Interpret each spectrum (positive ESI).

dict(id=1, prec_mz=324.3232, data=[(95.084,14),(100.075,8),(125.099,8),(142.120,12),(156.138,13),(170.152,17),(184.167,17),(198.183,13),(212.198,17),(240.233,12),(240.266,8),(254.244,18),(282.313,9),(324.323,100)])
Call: Mass differences fit C2H2O to 282.313. Ion formula probably C21H42NO+. RT 8.4 min.

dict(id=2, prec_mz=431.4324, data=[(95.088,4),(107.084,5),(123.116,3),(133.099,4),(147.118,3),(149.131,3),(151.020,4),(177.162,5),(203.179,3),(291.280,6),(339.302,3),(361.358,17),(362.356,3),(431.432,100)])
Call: Small ions: 147.118 C11H15+, 123.116 C9H15+. Ranked ion formulas (unconfirmed): C29H55N2+ (score 0.18, explains 50%). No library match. RT 8.1 min.

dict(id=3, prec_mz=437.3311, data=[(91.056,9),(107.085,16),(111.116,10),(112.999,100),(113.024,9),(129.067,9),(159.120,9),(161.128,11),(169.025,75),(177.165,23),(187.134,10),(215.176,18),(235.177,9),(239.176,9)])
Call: Small ions: 113.024 C5H5O3+, 111.116 C8H15+, 107.085 C8H11+. Formula: undetermined. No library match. RT 8.1 min.

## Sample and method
Organism or sample type: Mus musculus
MS platform: impact
Extract: methanol-water (1:1)
Health: healthy
Method: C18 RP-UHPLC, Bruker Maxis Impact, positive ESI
Material: caecum tissue
Dataset: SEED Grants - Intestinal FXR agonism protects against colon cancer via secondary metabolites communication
